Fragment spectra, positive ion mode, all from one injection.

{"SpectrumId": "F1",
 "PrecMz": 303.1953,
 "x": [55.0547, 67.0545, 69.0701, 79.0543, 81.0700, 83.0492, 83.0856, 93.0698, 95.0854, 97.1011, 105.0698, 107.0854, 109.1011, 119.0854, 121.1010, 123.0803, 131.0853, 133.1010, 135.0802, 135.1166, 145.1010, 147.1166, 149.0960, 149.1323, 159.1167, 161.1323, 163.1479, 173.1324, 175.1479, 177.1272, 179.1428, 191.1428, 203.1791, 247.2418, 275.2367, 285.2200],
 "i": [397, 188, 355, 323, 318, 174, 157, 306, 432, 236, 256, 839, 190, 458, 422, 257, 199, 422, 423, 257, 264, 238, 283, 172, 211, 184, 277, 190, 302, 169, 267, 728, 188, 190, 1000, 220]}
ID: The ion is C19H27O3+. (p = 1.00). Retention 5.5 min.
Peaks:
- 55.0547 C4H7+
- 67.0545 C5H7+
- 69.0701 C5H9+
- 79.0543 C6H7+
- 81.0700 C6H9+
- 83.0492 C5H7O+
- 83.0856 C6H11+
- 93.0698 C7H9+
- 95.0854 C7H11+
- 97.1011 C7H13+
- 105.0698 C8H9+
- 107.0854 C8H11+
- 109.1011 C8H13+
- 119.0854 C9H11+
- 121.1010 C9H13+
- 123.0803 C8H11O+
- 131.0853 C10H11+
- 133.1010 C10H13+
- 135.0802 C9H11O+
- 135.1166 C10H15+
- 145.1010 C11H13+
- 147.1166 C11H15+
- 149.0960 C10H13O+
- 149.1323 C11H17+
- 159.1167 C12H15+
- 161.1323 C12H17+
- 163.1479 C12H19+
- 173.1324 C13H17+
- 175.1479 C13H19+
- 177.1272 C12H17O+
- 179.1428 C12H19O+
- 191.1428 C13H19O+
- 203.1791 C15H23+
Structure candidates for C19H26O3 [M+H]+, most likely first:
- Allethrin, C=CCC1=C(C)C(OC(=O)C2C(C=C(C)C)C2(C)C)CC1=O (0.20)
- other (0.80)

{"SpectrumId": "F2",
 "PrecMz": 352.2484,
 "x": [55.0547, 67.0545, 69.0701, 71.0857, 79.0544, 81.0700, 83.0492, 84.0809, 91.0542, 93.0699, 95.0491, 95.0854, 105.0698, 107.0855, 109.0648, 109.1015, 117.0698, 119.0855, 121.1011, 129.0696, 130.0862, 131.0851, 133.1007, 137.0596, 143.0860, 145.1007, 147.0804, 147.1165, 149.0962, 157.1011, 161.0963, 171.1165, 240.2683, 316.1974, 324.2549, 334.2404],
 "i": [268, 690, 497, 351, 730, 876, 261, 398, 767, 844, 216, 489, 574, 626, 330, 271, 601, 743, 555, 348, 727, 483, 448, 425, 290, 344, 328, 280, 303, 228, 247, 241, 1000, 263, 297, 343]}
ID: The ion is C20H34NO4+. (p = 1.00). Retention 5.6 min.
Peaks:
- 55.0547 C4H7+
- 67.0545 C5H7+
- 69.0701 C5H9+
- 71.0857 C5H11+
- 79.0544 C6H7+
- 81.0700 C6H9+
- 83.0492 C5H7O+
- 84.0809 C5H10N+
- 91.0542 C7H7+
- 93.0699 C7H9+
- 95.0491 C6H7O+
- 95.0854 C7H11+
- 105.0698 C8H9+
- 107.0855 C8H11+
- 109.0648 C7H9O+
- 109.1015 C8H13+
- 117.0698 C9H9+
- 119.0855 C9H11+
- 121.1011 C9H13+
- 129.0696 C10H9+
- 130.0862 C6H12NO2+
- 131.0851 C10H11+
- 133.1007 C10H13+
- 137.0596 C8H9O2+
- 143.0860 C11H11+
- 145.1007 C11H13+
- 147.0804 C10H11O+
- 147.1165 C11H15+
- 149.0962 C10H13O+
- 157.1011 C12H13+
- 161.0963 C11H13O+
- 171.1165 C13H15+

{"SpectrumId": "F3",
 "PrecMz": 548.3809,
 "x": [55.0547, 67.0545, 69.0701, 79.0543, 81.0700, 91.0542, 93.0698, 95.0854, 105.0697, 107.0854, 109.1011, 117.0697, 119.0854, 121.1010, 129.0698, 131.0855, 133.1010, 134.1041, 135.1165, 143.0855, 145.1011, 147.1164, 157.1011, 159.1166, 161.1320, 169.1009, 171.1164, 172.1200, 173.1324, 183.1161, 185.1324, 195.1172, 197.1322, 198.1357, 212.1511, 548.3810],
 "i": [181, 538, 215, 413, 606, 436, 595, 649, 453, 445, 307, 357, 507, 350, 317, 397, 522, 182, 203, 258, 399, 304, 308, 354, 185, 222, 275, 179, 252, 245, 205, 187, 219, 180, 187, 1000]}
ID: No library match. Formula: undetermined. Fragments with one fitting formula: 173.1324 C13H17+, 171.1164 C13H15+, 169.1009 C13H13+, 161.1320 C12H17+, 159.1166 C12H15+, 157.1011 C12H13+, 147.1164 C11H15+, 145.1011 C11H13+, 143.0855 C11H11+, 135.1165 C10H15+, 133.1010 C10H13+, 131.0855 C10H11+, 129.0698 C10H9+, 121.1010 C9H13+, 119.0854 C9H11+, 117.0697 C9H9+, 109.1011 C8H13+, 107.0854 C8H11+, 105.0697 C8H9+, 95.0854 C7H11+, 93.0698 C7H9+, 91.0542 C7H7+, 81.0700 C6H9+, 79.0543 C6H7+, 69.0701 C5H9+, 67.0545 C5H7+, 55.0547 C4H7+. Retention 5.8 min.

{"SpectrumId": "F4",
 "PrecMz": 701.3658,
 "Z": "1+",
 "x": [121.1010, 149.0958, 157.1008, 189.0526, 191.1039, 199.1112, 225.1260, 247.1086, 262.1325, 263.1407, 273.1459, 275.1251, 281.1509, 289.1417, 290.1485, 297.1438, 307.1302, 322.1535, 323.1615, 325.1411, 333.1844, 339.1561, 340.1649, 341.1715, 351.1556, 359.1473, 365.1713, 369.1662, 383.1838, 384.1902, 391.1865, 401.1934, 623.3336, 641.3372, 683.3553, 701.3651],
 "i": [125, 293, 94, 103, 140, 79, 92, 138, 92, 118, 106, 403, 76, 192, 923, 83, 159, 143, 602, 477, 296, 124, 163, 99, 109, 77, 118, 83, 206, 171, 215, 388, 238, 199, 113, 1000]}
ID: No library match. Tentative formulas, best first: C40H54NaO9+ (96% of fragment height). Precursor loses H2O to 683.3553. Fragments with one fitting formula: 157.1008 C12H13+, 149.0958 C10H13O+, 121.1010 C9H13+. Retention 5.9 min.

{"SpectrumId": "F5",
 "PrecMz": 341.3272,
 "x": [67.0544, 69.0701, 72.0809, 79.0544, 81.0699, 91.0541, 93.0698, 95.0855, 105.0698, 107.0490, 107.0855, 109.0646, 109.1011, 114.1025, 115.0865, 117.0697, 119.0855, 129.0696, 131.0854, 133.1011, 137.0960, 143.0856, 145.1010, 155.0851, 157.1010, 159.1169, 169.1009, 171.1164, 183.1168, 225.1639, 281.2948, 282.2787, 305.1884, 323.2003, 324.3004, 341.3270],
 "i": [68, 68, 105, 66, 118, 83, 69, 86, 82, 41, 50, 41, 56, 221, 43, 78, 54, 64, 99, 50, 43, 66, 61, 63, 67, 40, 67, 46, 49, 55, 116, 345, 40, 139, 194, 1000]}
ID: [M+H]+ of C19H40N4O; a weak lead is N-[4-(diaminomethylideneamino)butyl]tetradecanamide, CCCCCCCCCCCCCC(=O)NCCCCN=C(N)N or something close to it. (p = 0.58). Retention 5.9 min.
Peaks:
- 67.0544 C5H7+
- 69.0701 C5H9+
- 72.0809 C4H10N+
- 79.0544 C6H7+
- 81.0699 C6H9+
- 91.0541 C7H7+
- 93.0698 C7H9+
- 95.0855 C7H11+
- 105.0698 C8H9+
- 107.0490 C7H7O+
- 107.0855 C8H11+
- 109.0646 C7H9O+
- 109.1011 C8H13+
- 114.1025 C5H12N3+
- 115.0865 C5H11N2O+
- 117.0697 C9H9+
- 119.0855 C9H11+
- 129.0696 C10H9+
- 131.0854 C10H11+
- 133.1011 C10H13+
- 137.0960 C9H13O+
- 143.0856 C11H11+
- 145.1010 C11H13+
- 155.0851 C12H11+
- 157.1010 C12H13+
- 159.1169 C12H15+
- 169.1009 C13H13+
- 171.1164 C13H15+
- 183.1168 C14H15+
- 281.2948 C18H37N2+ loss of CH4N2O
- 282.2787 C18H36NO+ loss of CH5N3
- 324.3004 C19H38N3O+ loss of NH3
- 341.3270 C19H41N4O+ precursor
Structure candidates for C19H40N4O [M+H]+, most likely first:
- N-[4-(diaminomethylideneamino)butyl]tetradecanamide, CCCCCCCCCCCCCC(=O)NCCCCN=C(N)N (0.34)
- other (0.66)

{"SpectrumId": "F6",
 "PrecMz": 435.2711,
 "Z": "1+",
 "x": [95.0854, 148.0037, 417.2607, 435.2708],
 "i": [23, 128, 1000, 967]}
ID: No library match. Formula: undetermined. Precursor loses H2O to 417.2607. Retention 6.0 min.

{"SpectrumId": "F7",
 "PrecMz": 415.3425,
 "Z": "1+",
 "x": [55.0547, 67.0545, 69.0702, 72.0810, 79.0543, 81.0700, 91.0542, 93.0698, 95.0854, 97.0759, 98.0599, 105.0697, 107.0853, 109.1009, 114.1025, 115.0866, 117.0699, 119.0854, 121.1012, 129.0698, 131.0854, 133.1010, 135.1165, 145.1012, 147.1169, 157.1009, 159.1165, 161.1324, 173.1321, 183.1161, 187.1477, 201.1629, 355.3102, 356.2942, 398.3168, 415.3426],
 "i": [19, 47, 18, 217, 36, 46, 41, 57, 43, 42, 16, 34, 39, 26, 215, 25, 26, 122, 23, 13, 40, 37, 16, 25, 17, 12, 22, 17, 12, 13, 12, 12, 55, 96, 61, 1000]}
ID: Likely formula C25H42N4O ([M+H]+, ion C25H43N4O+). (p = 0.89). Retention 6.0 min.
Peaks:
- 55.0547 C4H7+
- 67.0545 C5H7+
- 69.0702 C5H9+
- 72.0810 C4H10N+
- 79.0543 C6H7+
- 81.0700 C6H9+
- 91.0542 C7H7+
- 93.0698 C7H9+
- 95.0854 C7H11+
- 97.0759 C5H9N2+
- 98.0599 C5H8NO+
- 105.0697 C8H9+
- 107.0853 C8H11+
- 109.1009 C8H13+
- 114.1025 C5H12N3+
- 115.0866 C5H11N2O+
- 117.0699 C9H9+
- 119.0854 C9H11+
- 121.1012 C9H13+
- 129.0698 C10H9+
- 131.0854 C10H11+
- 133.1010 C10H13+
- 135.1165 C10H15+
- 145.1012 C11H13+
- 147.1169 C11H15+
- 157.1009 C12H13+
- 159.1165 C12H15+
- 161.1324 C12H17+
- 173.1321 C13H17+
- 183.1161 C14H15+
- 187.1477 C14H19+
- 201.1629 C15H21+
- 355.3102 C24H39N2+ loss of CH4N2O
- 356.2942 C24H38NO+ loss of CH5N3
- 398.3168 C25H40N3O+ loss of NH3
- 415.3426 C25H43N4O+ precursor

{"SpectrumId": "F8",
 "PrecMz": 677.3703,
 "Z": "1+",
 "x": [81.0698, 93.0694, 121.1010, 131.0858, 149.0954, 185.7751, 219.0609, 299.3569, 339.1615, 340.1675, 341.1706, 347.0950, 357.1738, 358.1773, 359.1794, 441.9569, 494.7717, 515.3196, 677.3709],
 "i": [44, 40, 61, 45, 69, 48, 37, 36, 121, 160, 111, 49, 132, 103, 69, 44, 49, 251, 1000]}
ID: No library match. Formula: undetermined. Fragments with one fitting formula: 149.0954 C10H13O+, 131.0858 C10H11+, 121.1010 C9H13+, 93.0694 C7H9+, 81.0698 C6H9+. Retention 6.2 min.

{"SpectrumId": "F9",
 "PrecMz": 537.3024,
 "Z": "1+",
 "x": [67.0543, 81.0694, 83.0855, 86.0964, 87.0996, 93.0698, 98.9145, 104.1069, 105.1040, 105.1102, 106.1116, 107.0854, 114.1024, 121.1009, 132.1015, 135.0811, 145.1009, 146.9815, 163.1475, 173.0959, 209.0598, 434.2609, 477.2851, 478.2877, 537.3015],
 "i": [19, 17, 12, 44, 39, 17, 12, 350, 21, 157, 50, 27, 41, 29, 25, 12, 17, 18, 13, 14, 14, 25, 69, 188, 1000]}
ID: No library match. Formula: undetermined. Fragments with one fitting formula: 132.1015 C6H14NO2+, 121.1009 C9H13+, 114.1024 C5H12N3+, 107.0854 C8H11+, 104.1069 C5H14NO+, 86.0964 C5H12N+, 67.0543 C5H7+. Retention 6.2 min.

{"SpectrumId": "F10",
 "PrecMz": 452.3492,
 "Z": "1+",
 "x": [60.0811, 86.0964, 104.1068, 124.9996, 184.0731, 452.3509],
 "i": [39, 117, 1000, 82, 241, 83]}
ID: [M+H]+ of C23H50NO5P; a weak lead is 8-decoxyoctyl 2-(trimethylazaniumyl)ethyl phosphate, CCCCCCCCCCOCCCCCCCCOP(=O)([O-])OCC[N+](C)(C)C or something close to it. (p = 0.50). Retention 6.2 min.
Peaks:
- 86.0964 C5H12N+
- 104.1068 C5H14NO+
- 124.9996 C2H6O4P+
- 184.0731 C5H15NO4P+
- 452.3509 C23H51NO5P+ precursor

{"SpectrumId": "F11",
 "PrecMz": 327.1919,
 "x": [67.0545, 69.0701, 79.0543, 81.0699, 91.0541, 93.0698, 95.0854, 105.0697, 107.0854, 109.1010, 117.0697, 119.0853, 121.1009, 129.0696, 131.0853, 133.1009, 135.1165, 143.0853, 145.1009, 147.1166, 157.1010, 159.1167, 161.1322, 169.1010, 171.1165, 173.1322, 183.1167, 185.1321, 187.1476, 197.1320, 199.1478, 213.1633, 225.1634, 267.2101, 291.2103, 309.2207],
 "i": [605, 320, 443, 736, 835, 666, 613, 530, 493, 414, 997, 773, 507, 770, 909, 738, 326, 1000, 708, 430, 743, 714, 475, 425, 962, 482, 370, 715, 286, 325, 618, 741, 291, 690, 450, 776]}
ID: Tentative composition C19H28NaO3+. Another ion of the same compound would help confirm this. (p = 0.89). Retention 6.5 min.
Peaks:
- 67.0545 C5H7+
- 69.0701 C5H9+
- 79.0543 C6H7+
- 81.0699 C6H9+
- 91.0541 C7H7+
- 93.0698 C7H9+
- 95.0854 C7H11+
- 105.0697 C8H9+
- 107.0854 C8H11+
- 109.1010 C8H13+
- 117.0697 C9H9+
- 119.0853 C9H11+
- 121.1009 C9H13+
- 129.0696 C10H9+
- 131.0853 C10H11+
- 133.1009 C10H13+
- 135.1165 C10H15+
- 143.0853 C11H11+
- 145.1009 C11H13+
- 147.1166 C11H15+
- 157.1010 C12H13+
- 159.1167 C12H15+
- 161.1322 C12H17+
- 169.1010 C13H13+
- 171.1165 C13H15+
- 173.1322 C13H17+
- 183.1167 C14H15+
- 185.1321 C14H17+
- 187.1476 C14H19+
- 197.1320 C15H17+
- 199.1478 C15H19+
- 213.1633 C16H21+
- 225.1634 C17H21+

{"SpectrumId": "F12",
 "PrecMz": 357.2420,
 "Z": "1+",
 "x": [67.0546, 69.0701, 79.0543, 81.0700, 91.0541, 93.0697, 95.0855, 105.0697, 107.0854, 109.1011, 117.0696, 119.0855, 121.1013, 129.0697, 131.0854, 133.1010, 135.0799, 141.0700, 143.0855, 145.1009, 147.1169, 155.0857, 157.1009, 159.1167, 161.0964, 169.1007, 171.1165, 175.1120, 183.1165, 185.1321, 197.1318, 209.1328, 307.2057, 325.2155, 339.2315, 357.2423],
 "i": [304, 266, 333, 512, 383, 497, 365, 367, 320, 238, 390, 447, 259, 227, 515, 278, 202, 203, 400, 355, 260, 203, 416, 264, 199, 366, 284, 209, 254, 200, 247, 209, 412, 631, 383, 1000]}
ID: Tentatively the lipid FA 22:6;O2 methyl ester (C23H34O4, [M+H-H2O]+). (p = 0.51). Retention 6.6 min.
Peaks:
- 67.0546 C5H7+
- 69.0701 C5H9+
- 79.0543 C6H7+
- 81.0700 C6H9+
- 91.0541 C7H7+
- 93.0697 C7H9+
- 95.0855 C7H11+
- 105.0697 C8H9+
- 107.0854 C8H11+
- 109.1011 C8H13+
- 117.0696 C9H9+
- 119.0855 C9H11+
- 121.1013 C9H13+
- 129.0697 C10H9+
- 131.0854 C10H11+
- 133.1010 C10H13+
- 135.0799 C9H11O+
- 141.0700 C11H9+
- 143.0855 C11H11+
- 145.1009 C11H13+
- 147.1169 C11H15+
- 155.0857 C12H11+
- 157.1009 C12H13+
- 159.1167 C12H15+
- 161.0964 C11H13O+
- 169.1007 C13H13+
- 171.1165 C13H15+
- 175.1120 C12H15O+
- 183.1165 C14H15+
- 185.1321 C14H17+
- 197.1318 C15H17+
- 209.1328 C16H17+
- 307.2057 C22H27O+ loss of CH6O2
- 325.2155 C22H29O2+ loss of CH4O
- 339.2315 C23H31O2+ loss of H2O
- 357.2423 C23H33O3+ precursor

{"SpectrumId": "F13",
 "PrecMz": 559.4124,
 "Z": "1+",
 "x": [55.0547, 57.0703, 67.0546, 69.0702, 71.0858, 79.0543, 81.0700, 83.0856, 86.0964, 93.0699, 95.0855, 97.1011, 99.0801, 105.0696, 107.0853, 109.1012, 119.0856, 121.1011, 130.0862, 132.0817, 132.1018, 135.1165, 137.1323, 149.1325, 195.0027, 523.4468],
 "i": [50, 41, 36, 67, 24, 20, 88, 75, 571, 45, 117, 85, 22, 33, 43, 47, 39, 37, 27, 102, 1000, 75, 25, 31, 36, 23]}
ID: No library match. Formula: undetermined. Fragments with one fitting formula: 135.1165 C10H15+, 132.1018 C6H14NO2+, 97.1011 C7H13+, 95.0855 C7H11+, 86.0964 C5H12N+, 83.0856 C6H11+, 81.0700 C6H9+, 69.0702 C5H9+. Retention 6.6 min.

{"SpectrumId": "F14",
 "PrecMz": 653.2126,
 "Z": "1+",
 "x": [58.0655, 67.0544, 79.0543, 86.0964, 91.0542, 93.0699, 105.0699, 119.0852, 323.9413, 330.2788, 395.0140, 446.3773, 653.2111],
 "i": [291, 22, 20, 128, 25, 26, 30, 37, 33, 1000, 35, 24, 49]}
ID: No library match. Formula: undetermined. Fragments with one fitting formula: 86.0964 C5H12N+, 58.0655 C3H8N+. Retention 6.8 min.

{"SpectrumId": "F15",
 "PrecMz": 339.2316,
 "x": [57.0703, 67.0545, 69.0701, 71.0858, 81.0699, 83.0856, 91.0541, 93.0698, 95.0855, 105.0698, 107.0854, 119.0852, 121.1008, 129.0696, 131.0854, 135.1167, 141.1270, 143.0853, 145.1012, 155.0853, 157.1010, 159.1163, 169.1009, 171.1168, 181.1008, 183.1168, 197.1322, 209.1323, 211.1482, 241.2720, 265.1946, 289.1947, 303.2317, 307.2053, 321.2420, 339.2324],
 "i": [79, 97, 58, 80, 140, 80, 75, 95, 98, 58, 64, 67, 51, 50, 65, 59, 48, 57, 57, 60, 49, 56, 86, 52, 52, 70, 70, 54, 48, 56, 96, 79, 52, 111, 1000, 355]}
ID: Tentative composition C23H31O2+. Much of the strong signal is not assigned to this ion. Retention 6.8 min.

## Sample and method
Source given for the study: environmental samples
Mass spectrometer: Q Exactive
Study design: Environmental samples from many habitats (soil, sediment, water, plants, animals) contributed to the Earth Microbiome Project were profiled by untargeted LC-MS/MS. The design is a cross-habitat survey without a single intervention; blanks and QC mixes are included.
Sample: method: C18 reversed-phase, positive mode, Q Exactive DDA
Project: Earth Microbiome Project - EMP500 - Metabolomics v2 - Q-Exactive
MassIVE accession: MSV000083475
